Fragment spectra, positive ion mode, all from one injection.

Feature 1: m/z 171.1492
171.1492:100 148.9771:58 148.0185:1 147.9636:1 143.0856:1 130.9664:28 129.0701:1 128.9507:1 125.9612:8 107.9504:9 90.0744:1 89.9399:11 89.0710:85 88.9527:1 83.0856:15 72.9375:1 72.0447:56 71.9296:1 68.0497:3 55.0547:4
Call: [M+H]+ of C9H18N2O; best candidate, uncertain: 3-Cyclohexyl-1,1-dimethylurea, CN(C)C(=O)NC1CCCCC1. Retention 3.3 min.
Ranked candidates for C9H18N2O [M+H]+: 3-Cyclohexyl-1,1-dimethylurea, CN(C)C(=O)NC1CCCCC1 (0.60); not listed (0.40)

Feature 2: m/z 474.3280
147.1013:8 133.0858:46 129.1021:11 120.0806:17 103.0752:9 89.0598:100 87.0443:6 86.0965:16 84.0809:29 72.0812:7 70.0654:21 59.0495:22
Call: Ion formula C21H48NO10+; adduct and structure open. A better scan would help confirm this. Retention 3.3 min.

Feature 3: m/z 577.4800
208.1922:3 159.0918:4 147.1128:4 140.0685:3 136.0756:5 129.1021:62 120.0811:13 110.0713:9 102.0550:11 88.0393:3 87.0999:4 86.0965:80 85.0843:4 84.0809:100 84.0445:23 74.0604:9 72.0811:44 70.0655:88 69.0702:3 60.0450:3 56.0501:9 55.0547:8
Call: Fragments with one fitting formula: 86.0965 C5H12N+, 84.0809 C5H10N+, 70.0655 C4H8N+. Often a marker: 86.0965 (leucine or isoleucine immonium), 84.0809 (lysine or pipecolate immonium), 70.0655 (proline immonium); isomers are possible. Formula candidates: C31H65N2O7+, score 0.28. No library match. Retention 3.3 min.

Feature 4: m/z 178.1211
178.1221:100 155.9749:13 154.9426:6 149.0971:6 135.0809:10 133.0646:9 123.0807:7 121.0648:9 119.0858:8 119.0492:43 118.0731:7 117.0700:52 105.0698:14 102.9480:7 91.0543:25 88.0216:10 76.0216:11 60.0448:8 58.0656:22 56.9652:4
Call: Fragments with one fitting formula: 117.0700 C9H9+, 91.0543 C7H7+, 58.0656 C3H8N+. Often a marker: 91.0543 (benzyl or tropylium); isomers are possible. No formula scored well. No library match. Retention 3.3 min.

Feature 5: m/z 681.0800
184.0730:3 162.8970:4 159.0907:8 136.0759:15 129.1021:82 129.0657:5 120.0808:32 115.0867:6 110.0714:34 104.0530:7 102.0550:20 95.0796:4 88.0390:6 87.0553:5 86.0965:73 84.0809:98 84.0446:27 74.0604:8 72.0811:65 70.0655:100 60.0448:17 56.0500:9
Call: Fragments with one fitting formula: 129.1021 C6H13N2O+, 84.0809 C5H10N+, 70.0655 C4H8N+. Often a marker: 84.0809 (lysine or pipecolate immonium), 70.0655 (proline immonium); isomers are possible. No formula scored well. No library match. Retention 3.4 min.

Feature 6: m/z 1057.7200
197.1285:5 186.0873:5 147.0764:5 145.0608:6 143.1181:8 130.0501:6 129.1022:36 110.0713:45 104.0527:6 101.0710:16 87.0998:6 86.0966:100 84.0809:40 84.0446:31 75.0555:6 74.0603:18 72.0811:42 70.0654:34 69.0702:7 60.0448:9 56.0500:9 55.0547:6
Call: Fragments with one fitting formula: 110.0713 C5H8N3+, 86.0966 C5H12N+, 72.0811 C4H10N+. Often a marker: 110.0713 (histidine immonium), 86.0966 (leucine or isoleucine immonium); isomers are possible. No formula scored well. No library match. Retention 3.4 min.

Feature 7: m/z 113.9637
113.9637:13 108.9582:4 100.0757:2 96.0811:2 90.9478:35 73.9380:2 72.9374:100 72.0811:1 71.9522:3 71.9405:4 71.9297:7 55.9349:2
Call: Reads as inorganic or metal-containing ion. Retention 3.4 min.

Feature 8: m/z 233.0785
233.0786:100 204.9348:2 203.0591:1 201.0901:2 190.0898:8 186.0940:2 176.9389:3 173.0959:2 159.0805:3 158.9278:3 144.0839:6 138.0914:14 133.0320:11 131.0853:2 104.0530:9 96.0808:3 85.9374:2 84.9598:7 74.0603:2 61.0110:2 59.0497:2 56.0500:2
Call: Reads as inorganic or metal-containing ion. A better scan would help confirm this. Retention 3.4 min.

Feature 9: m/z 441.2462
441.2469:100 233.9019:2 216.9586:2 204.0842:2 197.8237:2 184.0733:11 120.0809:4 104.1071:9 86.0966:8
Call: Fragments with one fitting formula: 120.0809 C8H10N+, 104.1071 C5H14NO+, 86.0966 C5H12N+. Often a marker: 120.0809 (phenylalanine immonium), 104.1071 (choline); isomers are possible. No formula scored well. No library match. Retention 3.5 min.

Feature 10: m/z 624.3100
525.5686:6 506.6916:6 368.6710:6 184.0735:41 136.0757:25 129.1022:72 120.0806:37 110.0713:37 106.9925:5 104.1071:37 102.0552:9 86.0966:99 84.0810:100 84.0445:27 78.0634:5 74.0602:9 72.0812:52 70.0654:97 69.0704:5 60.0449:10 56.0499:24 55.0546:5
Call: Fragments with one fitting formula: 86.0966 C5H12N+, 84.0810 C5H10N+, 70.0654 C4H8N+. Often a marker: 84.0810 (lysine or pipecolate immonium), 70.0654 (proline immonium); isomers are possible. No formula scored well. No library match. Retention 3.5 min.

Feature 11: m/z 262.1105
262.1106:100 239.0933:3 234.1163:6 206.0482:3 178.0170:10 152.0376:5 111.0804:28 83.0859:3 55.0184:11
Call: Neutral losses: CO to 234.1163, C4H8 to 206.0482. Fragments with one fitting formula: 111.0804 C7H11O+, 83.0859 C6H11+, 55.0184 C3H3O+. Formula candidates: C11H20NO4S+, score 0.87. If right, neutral C11H19NO4S, [M+H]+. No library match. Retention 3.5 min.

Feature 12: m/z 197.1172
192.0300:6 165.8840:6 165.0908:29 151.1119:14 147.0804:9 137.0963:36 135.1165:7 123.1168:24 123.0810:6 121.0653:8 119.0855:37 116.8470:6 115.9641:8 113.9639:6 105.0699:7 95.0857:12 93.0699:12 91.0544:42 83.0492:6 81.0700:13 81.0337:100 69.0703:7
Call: Neutral losses: CH4O to 165.0908, CH2O2 to 151.1119, C2H4O2 to 137.0963, C2H2O3 to 123.1168. Ion formula C11H17O3+; adduct and structure open. A better scan would help confirm this. Retention 3.5 min.
Ranked candidates for C11H16O3 [M+H]+: methyl 6-(furan-2-yl)hexanoate, COC(=O)CCCCCc1ccco1 (0.34); not listed (0.66)

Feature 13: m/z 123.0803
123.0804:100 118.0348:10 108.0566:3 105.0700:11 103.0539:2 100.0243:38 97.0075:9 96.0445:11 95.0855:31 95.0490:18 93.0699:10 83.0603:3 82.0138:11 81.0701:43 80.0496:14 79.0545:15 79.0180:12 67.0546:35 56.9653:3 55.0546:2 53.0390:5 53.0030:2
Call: Neutral losses: H2O to 105.0700, CO to 95.0855, C2H4 to 95.0490, C2H2O to 81.0701. Ion C8H11O+, likely [M+H]+ of C8H10O; structure open. Retention 3.5 min.

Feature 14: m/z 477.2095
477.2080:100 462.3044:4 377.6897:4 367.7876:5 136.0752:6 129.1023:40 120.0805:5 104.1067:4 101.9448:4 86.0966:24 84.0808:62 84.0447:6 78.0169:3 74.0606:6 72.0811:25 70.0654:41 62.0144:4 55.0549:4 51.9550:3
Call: Fragments with one fitting formula: 129.1023 C6H13N2O+, 84.0808 C5H10N+, 70.0654 C4H8N+. Often a marker: 84.0808 (lysine or pipecolate immonium), 70.0654 (proline immonium); isomers are possible. Formula candidates: C20H33N2O11+, score 0.08. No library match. Retention 3.6 min.

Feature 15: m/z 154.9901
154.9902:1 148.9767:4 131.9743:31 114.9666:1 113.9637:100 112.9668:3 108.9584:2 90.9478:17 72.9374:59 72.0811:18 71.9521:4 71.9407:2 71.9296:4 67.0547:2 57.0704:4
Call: Reads as inorganic or metal-containing ion. Retention 3.6 min.

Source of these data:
Source: Mus musculus
Acquired on: Q Exactive
Preparation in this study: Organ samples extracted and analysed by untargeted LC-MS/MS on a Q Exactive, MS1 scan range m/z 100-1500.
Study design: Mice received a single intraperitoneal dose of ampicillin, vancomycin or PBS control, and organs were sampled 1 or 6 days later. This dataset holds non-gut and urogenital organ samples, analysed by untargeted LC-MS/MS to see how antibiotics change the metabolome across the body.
This injection: sex: female
Dataset: ABX 3D Mouse Plates 22-28
